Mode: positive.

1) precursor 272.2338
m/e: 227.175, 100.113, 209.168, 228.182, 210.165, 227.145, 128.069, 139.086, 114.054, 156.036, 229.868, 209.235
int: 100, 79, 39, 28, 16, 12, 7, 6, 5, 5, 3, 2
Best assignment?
Precursor loses C2H7N to 227.175. Small ions: 100.113 C6H14N+. No formula scored well. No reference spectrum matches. Elutes at 77 s.

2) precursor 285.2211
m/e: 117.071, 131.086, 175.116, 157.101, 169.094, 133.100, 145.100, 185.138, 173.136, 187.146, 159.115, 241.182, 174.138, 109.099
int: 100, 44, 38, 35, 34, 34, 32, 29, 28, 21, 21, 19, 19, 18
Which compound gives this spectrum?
The ion is C20H29O+. Some main peaks are unassigned, so the spectrum may be mixed. Elutes at 417 s.

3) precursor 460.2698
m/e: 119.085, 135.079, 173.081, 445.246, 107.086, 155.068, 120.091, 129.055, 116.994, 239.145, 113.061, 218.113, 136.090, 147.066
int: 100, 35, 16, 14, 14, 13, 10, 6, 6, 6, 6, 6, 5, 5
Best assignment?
The ion is C26H38NO6+. This scan alone may not settle the call. Elutes at 324 s.
Assigned peaks: 107.086 C8H11+ | 119.085 C9H11+ | 129.055 C6H9O3+ | 147.066 C6H11O4+ | 173.081 C8H13O4+

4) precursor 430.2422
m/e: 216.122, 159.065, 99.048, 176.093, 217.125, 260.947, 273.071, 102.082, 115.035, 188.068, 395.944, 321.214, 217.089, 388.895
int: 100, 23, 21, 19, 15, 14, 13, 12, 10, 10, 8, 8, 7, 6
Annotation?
Likely COC(=O)CCC(=O)OCCN1C(C)(C)CC(OC(=O)CCC(=O)OC)CC1(C)C (C21H35NO8, [M+H]+). This scan alone may not settle the call. Elutes at 198 s.
Possible structures for C21H35NO8 [M+H]+ (probability): COC(=O)CCC(=O)OCCN1C(C)(C)CC(OC(=O)CCC(=O)OC)CC1(C)C (0.73) | none of these (0.27)
Assigned peaks: 159.065 C7H11O4+ | 216.122 C10H18NO4+

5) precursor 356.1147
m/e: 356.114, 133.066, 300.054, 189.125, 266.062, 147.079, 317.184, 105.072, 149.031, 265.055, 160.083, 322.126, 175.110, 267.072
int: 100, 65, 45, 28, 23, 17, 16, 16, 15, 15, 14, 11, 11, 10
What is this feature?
Precursor loses H2S to 322.126, C4H8 to 300.054. No formula scored well. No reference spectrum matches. Elutes at 425 s.

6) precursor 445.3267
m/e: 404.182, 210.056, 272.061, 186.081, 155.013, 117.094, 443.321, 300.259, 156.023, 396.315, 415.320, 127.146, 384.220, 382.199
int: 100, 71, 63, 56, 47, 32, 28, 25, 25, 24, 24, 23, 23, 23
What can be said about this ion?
No formula scored well. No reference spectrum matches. Elutes at 396 s.

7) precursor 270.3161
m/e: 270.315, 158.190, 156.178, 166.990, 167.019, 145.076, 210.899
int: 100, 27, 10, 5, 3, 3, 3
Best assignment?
Ion formula probably C18H40N+. Elutes at 345 s.
Assigned peaks: 158.190 C10H24N+ | 270.315 precursor

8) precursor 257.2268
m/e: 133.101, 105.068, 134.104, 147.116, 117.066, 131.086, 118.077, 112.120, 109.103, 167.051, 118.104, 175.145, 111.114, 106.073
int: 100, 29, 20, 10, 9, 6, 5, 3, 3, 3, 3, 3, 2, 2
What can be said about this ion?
Ion formula probably C19H29+. Possibly formed in the source. Elutes at 422 s.
Assigned peaks: 131.086 C10H11+ | 133.101 C10H13+ | 147.116 C11H15+

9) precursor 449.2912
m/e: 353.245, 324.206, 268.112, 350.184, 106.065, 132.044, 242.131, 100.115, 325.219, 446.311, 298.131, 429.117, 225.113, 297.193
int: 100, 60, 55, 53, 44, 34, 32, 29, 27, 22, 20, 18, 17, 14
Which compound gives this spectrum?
Likely O=C(Nc1ccc(Cc2ccc(NC(=O)NC3CCCCC3)cc2)cc1)NC1CCCCC1 (C27H36N4O2, [M+H]+). Elutes at 351 s.
Possible structures for C27H36N4O2 [M+H]+ (probability): O=C(Nc1ccc(Cc2ccc(NC(=O)NC3CCCCC3)cc2)cc1)NC1CCCCC1 (0.71) | none of these (0.29)
Assigned peaks: 106.065 C7H8N+ | 132.044 C8H6NO+ | 225.113 C13H13N4+ | 324.206 C20H26N3O+ | 350.184 C21H24N3O2+ loss of C6H13N | 353.245 C24H33O2+ loss of C3H4N4

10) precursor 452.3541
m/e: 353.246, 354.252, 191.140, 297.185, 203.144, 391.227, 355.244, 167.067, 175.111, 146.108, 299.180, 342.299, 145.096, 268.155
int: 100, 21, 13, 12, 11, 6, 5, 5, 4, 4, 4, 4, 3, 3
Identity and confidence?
Ranked ion formulas (unconfirmed): C30H46NO2+ (score 0.18, explains 45%). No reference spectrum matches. Elutes at 348 s.

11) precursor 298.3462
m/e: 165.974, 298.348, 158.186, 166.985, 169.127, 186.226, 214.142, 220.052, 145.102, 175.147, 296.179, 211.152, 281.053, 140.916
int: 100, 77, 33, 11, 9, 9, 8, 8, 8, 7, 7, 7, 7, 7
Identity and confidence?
Ion formula probably C20H44N+. This scan alone may not settle the call. Some main peaks are unassigned, so the spectrum may be mixed. Elutes at 384 s.

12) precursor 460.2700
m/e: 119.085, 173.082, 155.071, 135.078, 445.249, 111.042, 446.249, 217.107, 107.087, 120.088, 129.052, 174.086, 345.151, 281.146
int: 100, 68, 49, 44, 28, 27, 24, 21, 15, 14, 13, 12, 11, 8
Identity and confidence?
Ion formula probably C26H38NO6+. Elutes at 325 s.
Assigned peaks: 107.087 C8H11+ | 119.085 C9H11+ | 155.071 C8H11O3+ | 173.082 C8H13O4+ | 217.107 C10H17O5+

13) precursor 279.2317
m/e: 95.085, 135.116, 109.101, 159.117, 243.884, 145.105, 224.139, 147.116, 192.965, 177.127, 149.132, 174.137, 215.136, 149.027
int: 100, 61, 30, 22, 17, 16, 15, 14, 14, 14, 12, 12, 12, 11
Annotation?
Ion C18H31O2+, likely [M+H]+ of C18H30O2; structure open. Elutes at 366 s.
Possible structures for C18H30O2 [M+H]+ (probability): CC12CCC3C4CCC(O)CC4CCC3C1CCC2O (0.48) | none of these (0.52)
Assigned peaks: 95.085 C7H11+ | 109.101 C8H13+ | 135.116 C10H15+ | 147.116 C11H15+ | 149.132 C11H17+ | 177.127 C12H17O+

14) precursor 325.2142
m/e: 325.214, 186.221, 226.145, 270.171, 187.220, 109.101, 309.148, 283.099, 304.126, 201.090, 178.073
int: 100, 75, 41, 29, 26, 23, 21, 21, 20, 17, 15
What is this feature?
The ion is C20H30NaO2+. Another ion of the same compound would help confirm this. Some main peaks are unassigned, so the spectrum may be mixed. Elutes at 415 s.

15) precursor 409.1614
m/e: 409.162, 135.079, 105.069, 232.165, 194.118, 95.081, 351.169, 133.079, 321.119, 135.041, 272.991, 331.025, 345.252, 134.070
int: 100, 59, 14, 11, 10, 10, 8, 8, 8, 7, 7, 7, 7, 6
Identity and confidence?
Ion formula probably C22H26NaO6+. Elutes at 301 s.
Assigned peaks: 105.069 C8H9+ | 135.041 C6H8NaO2+ | 409.162 precursor

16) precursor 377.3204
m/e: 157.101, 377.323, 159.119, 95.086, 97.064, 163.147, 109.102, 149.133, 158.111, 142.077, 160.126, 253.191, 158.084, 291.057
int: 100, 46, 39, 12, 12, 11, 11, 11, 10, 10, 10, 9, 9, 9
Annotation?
Ion formula probably C28H41+. Another ion of the same compound would help confirm this. Elutes at 433 s.
Assigned peaks: 95.086 C7H11+ | 109.102 C8H13+ | 149.133 C11H17+ | 157.101 C12H13+ | 163.147 C12H19+ | 377.323 precursor

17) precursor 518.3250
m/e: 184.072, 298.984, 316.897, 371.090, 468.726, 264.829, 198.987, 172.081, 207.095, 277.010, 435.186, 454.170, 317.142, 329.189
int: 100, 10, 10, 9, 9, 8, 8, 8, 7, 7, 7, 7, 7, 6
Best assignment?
The ion is C26H49NO7P+. Class: Glycerophospholipids. This scan alone may not settle the call. Elutes at 329 s.
Assigned peaks: 329.189 C17H30O4P+

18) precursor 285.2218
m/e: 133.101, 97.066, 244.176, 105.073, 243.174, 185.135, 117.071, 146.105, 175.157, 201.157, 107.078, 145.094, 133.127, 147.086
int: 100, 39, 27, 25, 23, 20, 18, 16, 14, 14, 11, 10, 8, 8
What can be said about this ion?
Ion formula probably C20H29O+. Some main peaks are unassigned, so the spectrum may be mixed. Elutes at 428 s.

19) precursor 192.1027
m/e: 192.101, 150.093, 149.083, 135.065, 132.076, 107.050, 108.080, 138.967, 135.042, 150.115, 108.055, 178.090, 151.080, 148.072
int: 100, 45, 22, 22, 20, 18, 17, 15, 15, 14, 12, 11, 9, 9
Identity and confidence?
Ion formula probably C11H14NO2+. Elutes at 142 s.

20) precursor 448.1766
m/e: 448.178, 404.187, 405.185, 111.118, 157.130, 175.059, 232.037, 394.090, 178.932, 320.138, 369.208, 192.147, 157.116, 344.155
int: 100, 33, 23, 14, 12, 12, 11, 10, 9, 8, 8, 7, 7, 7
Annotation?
Precursor loses CO2 to 404.187. Small ions: 111.118 C8H15+. No formula scored well. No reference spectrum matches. Elutes at 396 s.

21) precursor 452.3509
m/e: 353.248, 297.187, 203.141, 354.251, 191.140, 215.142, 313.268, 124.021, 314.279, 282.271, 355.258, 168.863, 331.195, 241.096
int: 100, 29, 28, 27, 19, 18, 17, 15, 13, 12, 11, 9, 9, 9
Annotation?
Ion formula probably C30H46NO2+. This scan alone may not settle the call. Elutes at 352 s.
Assigned peaks: 215.142 C15H19O+ | 297.187 C20H25O2+ | 353.248 C24H33O2+ loss of C6H13N

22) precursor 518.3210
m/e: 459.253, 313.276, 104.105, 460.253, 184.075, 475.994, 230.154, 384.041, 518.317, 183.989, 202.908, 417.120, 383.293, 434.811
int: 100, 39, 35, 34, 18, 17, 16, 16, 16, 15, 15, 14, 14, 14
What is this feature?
The ion is C24H50NNaO7P+. Elutes at 363 s.

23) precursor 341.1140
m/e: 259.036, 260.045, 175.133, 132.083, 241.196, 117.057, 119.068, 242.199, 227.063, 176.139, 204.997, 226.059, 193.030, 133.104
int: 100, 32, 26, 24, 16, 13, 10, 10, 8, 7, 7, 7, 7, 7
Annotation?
Likely N-(1,3-benzothiazol-2-ylsulfanyl)-N-cyclohexylaniline, c1ccc(N(Sc2nc3ccccc3s2)C2CCCCC2)cc1 (C19H20N2S2, [M+H]+). Elutes at 448 s.
Possible structures for C19H20N2S2 [M+H]+ (probability): N-(1,3-benzothiazol-2-ylsulfanyl)-N-cyclohexylaniline, c1ccc(N(Sc2nc3ccccc3s2)C2CCCCC2)cc1 (0.71) | none of these (0.29)
Assigned peaks: 132.083 C6H14NS+ | 227.063 C13H11N2S+ | 259.036 C13H11N2S2+ loss of C6H10

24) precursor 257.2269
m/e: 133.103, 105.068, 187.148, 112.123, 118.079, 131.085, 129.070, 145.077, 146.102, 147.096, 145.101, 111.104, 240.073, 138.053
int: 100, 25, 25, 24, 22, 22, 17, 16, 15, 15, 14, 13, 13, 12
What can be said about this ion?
Ion formula probably C19H29+. Some main peaks are unassigned, so the spectrum may be mixed. Elutes at 417 s.

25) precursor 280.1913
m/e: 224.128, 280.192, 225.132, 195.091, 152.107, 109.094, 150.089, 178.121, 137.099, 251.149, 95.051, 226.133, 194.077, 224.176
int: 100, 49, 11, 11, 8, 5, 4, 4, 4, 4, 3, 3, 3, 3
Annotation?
Ion formula probably C16H26NO3+. This scan alone may not settle the call. Elutes at 361 s.
Possible structures for C16H25NO3 [M+H]+ (probability): Axomadol, COc1cccc(C2(O)CC(O)CCC2CN(C)C)c1 (0.11) | none of these (0.89)
Assigned peaks: 152.107 C9H14NO+ | 178.121 C11H16NO+ | 224.128 C12H18NO3+ loss of C4H8 | 280.192 precursor

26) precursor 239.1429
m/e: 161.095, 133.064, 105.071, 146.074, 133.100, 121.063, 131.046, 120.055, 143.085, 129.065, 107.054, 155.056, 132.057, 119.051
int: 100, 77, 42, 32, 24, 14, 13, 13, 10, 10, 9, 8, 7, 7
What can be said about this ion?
Ion C17H19O+, likely [M+H]+ of C17H18O; structure open. This scan alone may not settle the call. Elutes at 407 s.
Assigned peaks: 105.071 C8H9+ | 133.064 C9H9O+ | 133.100 C10H13+ | 143.085 C11H11+ loss of C6H8O | 161.095 C11H13O+ loss of C6H6

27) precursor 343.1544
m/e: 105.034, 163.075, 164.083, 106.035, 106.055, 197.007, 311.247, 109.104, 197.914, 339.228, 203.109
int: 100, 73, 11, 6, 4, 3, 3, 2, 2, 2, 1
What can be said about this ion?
Tentatively Di(propylene glycol) dibenzoate, CC(COCC(C)OC(=O)c1ccccc1)OC(=O)c1ccccc1 (C20H22O5, [M+H]+). Class: Benzene and substituted derivatives. Elutes at 377 s.
Possible structures for C20H22O5 [M+H]+ (probability): Di(propylene glycol) dibenzoate, CC(COCC(C)OC(=O)c1ccccc1)OC(=O)c1ccccc1 (0.60) | 2-(2-benzoyloxypropoxy)propyl benzoate, CC(COC(=O)c1ccccc1)OCC(C)OC(=O)c1ccccc1 (0.11) | 3-(3-benzoyloxypropoxy)propyl benzoate, O=C(OCCCOCCCOC(=O)c1ccccc1)c1ccccc1 (0.10) | 2-(1-benzoyloxypropan-2-yloxy)propyl benzoate, CC(COC(=O)c1ccccc1)OC(C)COC(=O)c1ccccc1 (0.09) | none of these (0.10)
Assigned peaks: 105.034 C7H5O+ | 163.075 C10H11O2+

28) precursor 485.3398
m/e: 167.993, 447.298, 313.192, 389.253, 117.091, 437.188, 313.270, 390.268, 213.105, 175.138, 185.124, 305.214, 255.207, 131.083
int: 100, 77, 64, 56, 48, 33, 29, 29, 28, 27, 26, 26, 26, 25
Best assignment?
No formula scored well. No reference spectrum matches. Elutes at 412 s.

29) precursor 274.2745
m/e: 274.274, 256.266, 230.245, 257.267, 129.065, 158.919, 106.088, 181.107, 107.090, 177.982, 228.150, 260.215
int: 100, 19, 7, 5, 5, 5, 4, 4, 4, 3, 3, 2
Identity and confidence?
The ion is C16H36NO2+. This scan alone may not settle the call. Elutes at 295 s.

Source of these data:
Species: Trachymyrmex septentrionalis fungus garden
Mass spectrometer: maXis
This injection: method: reverse phase C18, ESI positive, maXis Q-TOF; extract: dichloromethane-methanol 2:1; material: fungus garden; latitude and longitude as deposited: 33.08 N, 81.77 W
Title: IIN - Fungus-growing T. septentrionalis Gardens Extracts LC-MS/MS
Keywords: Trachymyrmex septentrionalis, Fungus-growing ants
